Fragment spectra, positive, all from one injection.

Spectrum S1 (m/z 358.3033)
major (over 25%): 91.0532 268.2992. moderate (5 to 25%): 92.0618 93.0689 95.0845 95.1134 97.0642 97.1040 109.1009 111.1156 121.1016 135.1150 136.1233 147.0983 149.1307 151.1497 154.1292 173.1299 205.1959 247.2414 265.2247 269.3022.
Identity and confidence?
By mass alone: 121.1016 C9H13+, 109.1009 C8H13+. Retention 7.3 min.

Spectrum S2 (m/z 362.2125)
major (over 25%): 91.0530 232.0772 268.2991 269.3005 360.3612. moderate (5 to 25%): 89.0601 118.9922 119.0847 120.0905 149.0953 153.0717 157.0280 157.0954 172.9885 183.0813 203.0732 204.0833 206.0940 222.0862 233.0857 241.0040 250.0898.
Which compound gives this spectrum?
The ion is C24H28NO2+. A better scan would help confirm this. Some main peaks are unassigned, so the spectrum may be mixed. Retention 7.2 min.

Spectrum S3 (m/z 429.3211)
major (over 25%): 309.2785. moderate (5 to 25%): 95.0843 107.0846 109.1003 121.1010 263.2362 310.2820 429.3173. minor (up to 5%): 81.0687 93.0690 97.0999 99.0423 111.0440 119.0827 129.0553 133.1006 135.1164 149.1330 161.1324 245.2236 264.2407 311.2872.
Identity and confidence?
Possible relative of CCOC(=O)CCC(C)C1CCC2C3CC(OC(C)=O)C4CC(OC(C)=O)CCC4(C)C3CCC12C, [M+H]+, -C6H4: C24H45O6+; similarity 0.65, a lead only. Formula candidates: C24H45O6+ 0.48. By mass alone: 121.1010 C9H13+. Retention 6.6 min.

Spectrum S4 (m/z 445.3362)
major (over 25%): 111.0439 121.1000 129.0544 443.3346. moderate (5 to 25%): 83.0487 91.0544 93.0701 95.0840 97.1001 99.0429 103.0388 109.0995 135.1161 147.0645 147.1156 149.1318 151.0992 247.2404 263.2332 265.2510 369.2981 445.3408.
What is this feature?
By mass alone: 149.1318 C11H17+, 135.1161 C10H15+, 103.0388 C4H7O3+, 93.0701 C7H9+, 91.0544 C7H7+. Retention 6.6 min.

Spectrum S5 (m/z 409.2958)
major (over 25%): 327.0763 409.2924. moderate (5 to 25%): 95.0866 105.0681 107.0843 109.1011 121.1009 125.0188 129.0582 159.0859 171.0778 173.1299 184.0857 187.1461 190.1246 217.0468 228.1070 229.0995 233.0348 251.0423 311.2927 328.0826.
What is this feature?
Ion formula probably C24H41O5+. A better scan would help confirm this. Some main peaks are unassigned, so the spectrum may be mixed. Retention 7.2 min.

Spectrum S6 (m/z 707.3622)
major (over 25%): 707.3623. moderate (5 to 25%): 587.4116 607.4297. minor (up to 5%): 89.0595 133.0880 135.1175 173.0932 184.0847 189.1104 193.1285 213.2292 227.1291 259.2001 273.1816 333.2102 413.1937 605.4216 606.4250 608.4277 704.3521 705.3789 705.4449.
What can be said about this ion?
By mass alone: 135.1175 C10H15+, 89.0595 C4H9O2+. Often a marker: 89.0595 (polyethylene glycol unit); isomers are possible. Retention 5.9 min.

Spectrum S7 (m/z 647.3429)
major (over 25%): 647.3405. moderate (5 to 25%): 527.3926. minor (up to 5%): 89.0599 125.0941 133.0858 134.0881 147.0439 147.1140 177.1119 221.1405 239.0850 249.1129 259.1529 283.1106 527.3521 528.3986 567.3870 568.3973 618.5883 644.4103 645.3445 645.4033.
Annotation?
Neutral losses: SO3 to 567.3870. By mass alone: 89.0599 C4H9O2+. Often a marker: 89.0599 (polyethylene glycol unit); isomers are possible. Retention 6.8 min.

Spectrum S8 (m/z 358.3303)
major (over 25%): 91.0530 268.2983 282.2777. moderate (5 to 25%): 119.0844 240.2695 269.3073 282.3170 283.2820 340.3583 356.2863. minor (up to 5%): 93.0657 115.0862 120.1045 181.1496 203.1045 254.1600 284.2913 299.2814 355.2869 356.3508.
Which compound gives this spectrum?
Ion formula probably C21H44NO3+. A better scan would help confirm this. Confidence 0.86. Retention 6.9 min.
Peak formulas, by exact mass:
240.2695 = C16H34N+
268.2983 = C18H38N+
282.2777 = C18H36NO+
282.3170 = C19H40N+

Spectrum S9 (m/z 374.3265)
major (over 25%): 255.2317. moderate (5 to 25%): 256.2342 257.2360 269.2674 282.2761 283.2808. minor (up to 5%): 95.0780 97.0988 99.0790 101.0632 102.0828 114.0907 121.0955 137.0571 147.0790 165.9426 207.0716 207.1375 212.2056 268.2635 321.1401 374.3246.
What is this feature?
Ion formula probably C21H44NO4+. A better scan would help confirm this. Confidence 0.80. Retention 5.8 min.
Peak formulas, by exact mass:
255.2317 = C16H31O2+
374.3246 = precursor

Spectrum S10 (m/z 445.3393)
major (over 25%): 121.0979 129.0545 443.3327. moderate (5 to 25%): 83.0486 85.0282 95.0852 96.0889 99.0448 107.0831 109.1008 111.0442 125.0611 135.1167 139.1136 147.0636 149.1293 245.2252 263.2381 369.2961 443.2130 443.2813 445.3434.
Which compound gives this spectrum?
By mass alone: 135.1167 C10H15+, 109.1008 C8H13+, 99.0448 C5H7O2+, 95.0852 C7H11+, 85.0282 C4H5O2+. Retention 6.5 min.

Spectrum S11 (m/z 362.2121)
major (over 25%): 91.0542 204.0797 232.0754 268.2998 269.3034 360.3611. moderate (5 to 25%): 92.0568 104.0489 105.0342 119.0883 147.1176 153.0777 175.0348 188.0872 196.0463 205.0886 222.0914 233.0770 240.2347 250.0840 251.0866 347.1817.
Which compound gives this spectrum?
The ion is C24H28NO2+. This ion alone may not settle the call. Some main peaks are unassigned, so the spectrum may be mixed. Retention 7.3 min.

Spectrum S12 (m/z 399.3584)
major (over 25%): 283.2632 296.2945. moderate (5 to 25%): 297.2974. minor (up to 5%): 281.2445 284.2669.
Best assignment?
Likely pendecamaine, CCCCCCCCCCCCCCCC(=O)NCCC[N+](C)(C)CC(=O)[O-] or a close isomer (C23H46N2O3, [M+H]+). Confidence 0.82. Retention 6.2 min.
Peak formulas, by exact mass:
283.2632 = C18H35O2+
296.2945 = C19H38NO+
Ranked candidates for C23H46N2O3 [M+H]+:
pendecamaine, CCCCCCCCCCCCCCCC(=O)NCCC[N+](C)(C)CC(=O)[O-], p=0.82
something else, p=0.18

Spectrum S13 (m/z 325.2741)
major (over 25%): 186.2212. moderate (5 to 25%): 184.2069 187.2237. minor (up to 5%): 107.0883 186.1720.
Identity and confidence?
Ion formula probably C20H37O3+. This spectrum alone may not be enough to confirm it. Some main peaks are unassigned, so the spectrum may be mixed. Retention 7.0 min.

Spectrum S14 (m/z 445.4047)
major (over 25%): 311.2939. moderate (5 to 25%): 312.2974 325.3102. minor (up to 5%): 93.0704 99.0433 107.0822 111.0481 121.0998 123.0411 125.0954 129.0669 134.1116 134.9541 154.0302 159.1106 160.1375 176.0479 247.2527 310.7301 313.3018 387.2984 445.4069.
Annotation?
Ion formula probably C30H53O2+. A better scan would help confirm this. Confidence 0.78. Retention 7.6 min.
Peak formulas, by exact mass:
93.0704 = C7H9+
311.2939 = C20H39O2+
325.3102 = C21H41O2+
445.4069 = precursor

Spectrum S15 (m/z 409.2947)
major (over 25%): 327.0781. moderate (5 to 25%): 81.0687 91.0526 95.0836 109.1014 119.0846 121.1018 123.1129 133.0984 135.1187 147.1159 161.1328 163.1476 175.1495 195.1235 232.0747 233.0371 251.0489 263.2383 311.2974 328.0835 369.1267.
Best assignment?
Ion formula probably C24H41O5+. A better scan would help confirm this. Some main peaks are unassigned, so the spectrum may be mixed. Retention 7.2 min.

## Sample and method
Sample origin: Homo sapiens
MS platform: maXis
This injection: treatment: immunosuppressant therapy after organ transplant; side: Left; extract: methanol 100%; material: hand skin swab; time: clinic visit; method: reverse phase C18, ESI positive, maXis Impact HD; clinical group: transplant recipients, chronic illness
Project: ImmunosuppressantStudy Skin mzXML PUBLIC
Repository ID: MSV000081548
